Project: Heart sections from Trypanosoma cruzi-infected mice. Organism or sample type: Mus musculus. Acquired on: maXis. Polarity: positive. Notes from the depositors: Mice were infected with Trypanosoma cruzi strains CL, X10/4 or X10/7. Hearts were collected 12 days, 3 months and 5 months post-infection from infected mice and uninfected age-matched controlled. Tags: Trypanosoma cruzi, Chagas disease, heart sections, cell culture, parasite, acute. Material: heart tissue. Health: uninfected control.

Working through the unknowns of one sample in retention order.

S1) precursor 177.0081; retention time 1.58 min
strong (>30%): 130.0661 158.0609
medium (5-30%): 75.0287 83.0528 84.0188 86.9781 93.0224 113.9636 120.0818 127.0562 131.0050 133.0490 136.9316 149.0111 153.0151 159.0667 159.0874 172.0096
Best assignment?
Not annotated.

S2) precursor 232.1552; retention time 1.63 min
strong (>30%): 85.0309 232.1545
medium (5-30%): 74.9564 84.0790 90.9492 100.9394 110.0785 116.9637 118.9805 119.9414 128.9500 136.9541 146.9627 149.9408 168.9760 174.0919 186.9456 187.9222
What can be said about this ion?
Composition C11H22NO4+; not identified further. A better scan would help confirm this. Some main peaks are unassigned, so the spectrum may be mixed.

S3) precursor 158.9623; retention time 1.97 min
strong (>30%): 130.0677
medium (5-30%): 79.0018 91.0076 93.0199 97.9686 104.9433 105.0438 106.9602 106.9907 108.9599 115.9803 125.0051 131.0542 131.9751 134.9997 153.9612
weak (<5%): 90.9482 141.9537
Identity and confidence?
Reads as inorganic or metal-containing ion. A better scan would help confirm this. Estimated probability 0.78.

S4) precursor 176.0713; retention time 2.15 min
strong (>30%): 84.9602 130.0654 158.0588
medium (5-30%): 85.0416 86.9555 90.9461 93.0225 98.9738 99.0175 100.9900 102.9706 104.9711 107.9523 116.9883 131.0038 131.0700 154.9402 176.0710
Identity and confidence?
C10H10NO2+; most likely C10H9NO2 as [M+H]+. No structure assigned.

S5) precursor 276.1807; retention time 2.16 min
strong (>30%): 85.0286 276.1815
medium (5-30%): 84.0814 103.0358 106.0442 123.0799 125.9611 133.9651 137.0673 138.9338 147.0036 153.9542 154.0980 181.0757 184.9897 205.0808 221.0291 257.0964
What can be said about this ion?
Composition C13H26NO5+; not identified further. A better scan would help confirm this. Estimated probability 0.94.
Annotated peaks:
- 84.0814 = C5H10N+
- 85.0286 = C4H5O2+
- 123.0799 = C8H11O+
- 276.1815 = C13H26NO5+ precursor

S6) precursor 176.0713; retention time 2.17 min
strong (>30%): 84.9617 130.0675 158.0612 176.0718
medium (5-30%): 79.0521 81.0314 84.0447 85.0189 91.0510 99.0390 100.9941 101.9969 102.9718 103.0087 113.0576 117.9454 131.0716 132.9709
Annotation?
C10H10NO2+; most likely C10H9NO2 as [M+H]+. No structure assigned.

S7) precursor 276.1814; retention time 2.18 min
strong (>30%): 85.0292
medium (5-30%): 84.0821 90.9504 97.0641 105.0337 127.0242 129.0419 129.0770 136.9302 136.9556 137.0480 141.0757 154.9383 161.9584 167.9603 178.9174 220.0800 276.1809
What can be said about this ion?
Composition C13H26NO5+; not identified further. A better scan would help confirm this. Estimated probability 0.94.
Annotated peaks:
- 84.0821 = C5H10N+
- 85.0292 = C4H5O2+
- 97.0641 = C6H9O+
- 105.0337 = C7H5O+
- 276.1809 = C13H26NO5+ precursor

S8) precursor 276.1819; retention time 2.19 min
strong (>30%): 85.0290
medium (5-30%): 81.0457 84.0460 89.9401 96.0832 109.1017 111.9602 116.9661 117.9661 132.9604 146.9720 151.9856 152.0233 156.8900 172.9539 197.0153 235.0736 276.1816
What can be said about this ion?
Composition C13H26NO5+; not identified further. A better scan would help confirm this. Estimated probability 0.94.
Annotated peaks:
- 84.0460 = C4H6NO+
- 85.0290 = C4H5O2+
- 109.1017 = C8H13+
- 276.1816 = C13H26NO5+ precursor

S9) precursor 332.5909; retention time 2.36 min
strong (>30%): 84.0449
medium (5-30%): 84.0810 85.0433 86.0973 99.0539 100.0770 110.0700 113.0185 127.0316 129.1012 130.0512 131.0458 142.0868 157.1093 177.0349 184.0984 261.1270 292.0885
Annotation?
By mass alone: 86.0973 C5H12N+, 84.0810 C5H10N+.

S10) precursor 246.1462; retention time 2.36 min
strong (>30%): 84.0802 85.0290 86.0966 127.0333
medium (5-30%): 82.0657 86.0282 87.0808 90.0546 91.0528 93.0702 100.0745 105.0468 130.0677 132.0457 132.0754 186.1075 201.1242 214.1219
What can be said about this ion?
Losses from the precursor: CH4O to 214.1219, CH3NO to 201.1242. By mass alone: 90.0546 C3H8NO2+, 86.0966 C5H12N+, 84.0802 C5H10N+.

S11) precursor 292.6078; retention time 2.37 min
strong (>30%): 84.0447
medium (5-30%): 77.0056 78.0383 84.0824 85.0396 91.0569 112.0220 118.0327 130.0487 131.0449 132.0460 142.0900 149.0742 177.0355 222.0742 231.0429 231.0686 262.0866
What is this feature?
By mass alone: 85.0396 C3H5N2O+, 84.0824 C5H10N+.

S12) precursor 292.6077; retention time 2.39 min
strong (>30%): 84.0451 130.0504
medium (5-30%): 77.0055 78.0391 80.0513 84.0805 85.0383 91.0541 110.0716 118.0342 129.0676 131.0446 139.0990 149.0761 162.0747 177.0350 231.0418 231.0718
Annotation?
By mass alone: 84.0805 C5H10N+, 84.0451 C4H6NO+, 80.0513 C5H6N+.

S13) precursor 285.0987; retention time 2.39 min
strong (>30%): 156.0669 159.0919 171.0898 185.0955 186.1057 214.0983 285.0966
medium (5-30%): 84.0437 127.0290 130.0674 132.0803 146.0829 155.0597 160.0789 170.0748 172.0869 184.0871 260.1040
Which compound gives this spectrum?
Tentative formulas, best first: C14H13N4O3+, score 0.46.

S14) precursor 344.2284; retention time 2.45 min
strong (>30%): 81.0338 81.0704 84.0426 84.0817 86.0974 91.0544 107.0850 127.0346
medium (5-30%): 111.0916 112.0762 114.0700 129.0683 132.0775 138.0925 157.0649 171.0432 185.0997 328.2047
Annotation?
Ion formula probably C14H34NO8+. A better scan would help confirm this. Estimated probability 0.88.
Annotated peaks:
- 81.0338 = C5H5O+
- 81.0704 = C6H9+
- 91.0544 = C7H7+
- 107.0850 = C8H11+
- 157.0649 = C11H9O+

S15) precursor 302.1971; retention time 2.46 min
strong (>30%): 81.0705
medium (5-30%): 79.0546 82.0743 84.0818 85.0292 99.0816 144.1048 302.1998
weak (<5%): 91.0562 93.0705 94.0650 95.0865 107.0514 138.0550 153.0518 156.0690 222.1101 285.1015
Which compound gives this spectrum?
Composition C15H28NO5+; not identified further. A better scan would help confirm this. Estimated probability 0.93.
Annotated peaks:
- 79.0546 = C6H7+
- 81.0705 = C6H9+
- 84.0818 = C5H10N+
- 85.0292 = C4H5O2+
- 94.0650 = C6H8N+
- 95.0865 = C7H11+
- 99.0816 = C6H11O+
- 302.1998 = C15H28NO5+ precursor

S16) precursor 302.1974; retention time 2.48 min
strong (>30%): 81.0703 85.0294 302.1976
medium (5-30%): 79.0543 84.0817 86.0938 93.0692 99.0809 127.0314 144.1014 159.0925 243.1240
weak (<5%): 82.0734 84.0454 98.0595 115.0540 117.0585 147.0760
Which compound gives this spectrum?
C15H28NO5+; most likely C15H27NO5 as [M+H]+. No structure assigned. A better scan would help confirm this. Estimated probability 0.74.
Annotated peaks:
- 79.0543 = C6H7+
- 81.0703 = C6H9+
- 84.0454 = C4H6NO+
- 84.0817 = C5H10N+
- 85.0294 = C4H5O2+
- 93.0692 = C7H9+
- 98.0595 = C5H8NO+
- 99.0809 = C6H11O+
- 115.0540 = C9H7+
- 144.1014 = C7H14NO2+
- 243.1240 = C12H19O5+ (loss of C3H9N)
- 302.1976 = C15H28NO5+ precursor

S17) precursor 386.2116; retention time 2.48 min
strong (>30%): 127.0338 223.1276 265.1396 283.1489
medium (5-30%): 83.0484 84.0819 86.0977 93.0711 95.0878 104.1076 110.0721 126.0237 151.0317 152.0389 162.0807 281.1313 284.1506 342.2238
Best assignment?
Losses from the precursor: CO2 to 342.2238. By mass alone: 104.1076 C5H14NO+, 93.0711 C7H9+, 86.0977 C5H12N+, 84.0819 C5H10N+. Tentative formulas, best first: C18H32N3O4S+, score 0.14.

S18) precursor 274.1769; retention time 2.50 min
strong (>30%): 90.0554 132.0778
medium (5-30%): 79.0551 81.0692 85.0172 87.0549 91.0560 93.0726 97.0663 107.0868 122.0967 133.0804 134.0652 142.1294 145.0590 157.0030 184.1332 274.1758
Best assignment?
Ion formula probably C12H24N3O4+. Class: Carboxylic acids and derivatives. A better scan would help confirm this. Estimated probability 0.81.
Annotated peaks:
- 79.0551 = C6H7+
- 81.0692 = C6H9+
- 87.0549 = C3H7N2O+
- 90.0554 = C3H8NO2+
- 97.0663 = C6H9O+
- 107.0868 = C8H11+
- 122.0967 = C8H12N+
- 132.0778 = C4H10N3O2+
- 184.1332 = C10H18NO2+ (loss of C2H6N2O2)
- 274.1758 = C12H24N3O4+ precursor

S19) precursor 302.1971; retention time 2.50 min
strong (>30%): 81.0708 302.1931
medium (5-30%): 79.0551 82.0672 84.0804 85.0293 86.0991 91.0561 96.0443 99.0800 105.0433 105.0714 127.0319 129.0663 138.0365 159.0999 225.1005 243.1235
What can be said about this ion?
C15H28NO5+; most likely C15H27NO5 as [M+H]+. No structure assigned. A better scan would help confirm this. Estimated probability 0.75.
Annotated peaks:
- 79.0551 = C6H7+
- 81.0708 = C6H9+
- 82.0672 = C5H8N+
- 84.0804 = C5H10N+
- 85.0293 = C4H5O2+
- 91.0561 = C7H7+
- 96.0443 = C5H6NO+
- 99.0800 = C6H11O+
- 105.0714 = C8H9+
- 243.1235 = C12H19O5+ (loss of C3H9N)

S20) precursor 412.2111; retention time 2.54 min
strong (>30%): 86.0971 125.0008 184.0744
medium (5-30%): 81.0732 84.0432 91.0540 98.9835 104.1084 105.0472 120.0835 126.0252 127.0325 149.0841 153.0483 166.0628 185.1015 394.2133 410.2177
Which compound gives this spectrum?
A weak lead: LPC 9:1;O, C17H34NO8P, [M+H]+. Estimated probability 0.84.
Annotated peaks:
- 86.0971 = C5H12N+
- 91.0540 = C7H7+
- 98.9835 = H4O4P+
- 104.1084 = C5H14NO+
- 125.0008 = C2H6O4P+
- 166.0628 = C5H13NO3P+
- 184.0744 = C5H15NO4P+

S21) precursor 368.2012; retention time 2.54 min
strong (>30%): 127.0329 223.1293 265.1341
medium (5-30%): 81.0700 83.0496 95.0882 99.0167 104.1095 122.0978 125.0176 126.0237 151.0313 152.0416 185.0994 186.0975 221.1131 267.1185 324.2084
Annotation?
By mass alone: 122.0978 C8H12N+.

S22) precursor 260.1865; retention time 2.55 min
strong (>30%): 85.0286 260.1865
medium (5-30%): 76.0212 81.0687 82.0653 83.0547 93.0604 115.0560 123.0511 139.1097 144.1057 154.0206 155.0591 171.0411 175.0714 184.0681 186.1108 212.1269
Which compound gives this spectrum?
Ion formula probably C13H26NO4+. A better scan would help confirm this.

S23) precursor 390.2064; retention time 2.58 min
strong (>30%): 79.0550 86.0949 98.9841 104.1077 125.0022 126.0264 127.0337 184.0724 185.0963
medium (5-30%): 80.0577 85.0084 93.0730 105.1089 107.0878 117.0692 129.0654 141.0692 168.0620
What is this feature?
By mass alone: 107.0878 C8H11+, 104.1077 C5H14NO+, 79.0550 C6H7+.

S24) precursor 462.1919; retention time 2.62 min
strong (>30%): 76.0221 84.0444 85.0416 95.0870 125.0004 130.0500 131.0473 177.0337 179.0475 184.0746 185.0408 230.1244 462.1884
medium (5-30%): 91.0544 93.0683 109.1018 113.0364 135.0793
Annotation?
By mass alone: 95.0870 C7H11+, 85.0416 C3H5N2O+.

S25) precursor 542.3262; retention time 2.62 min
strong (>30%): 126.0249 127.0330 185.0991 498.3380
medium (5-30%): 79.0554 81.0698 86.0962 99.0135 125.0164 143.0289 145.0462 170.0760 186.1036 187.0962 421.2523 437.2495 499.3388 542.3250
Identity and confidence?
Losses from the precursor: CO2 to 498.3380. By mass alone: 86.0962 C5H12N+, 79.0554 C6H7+.
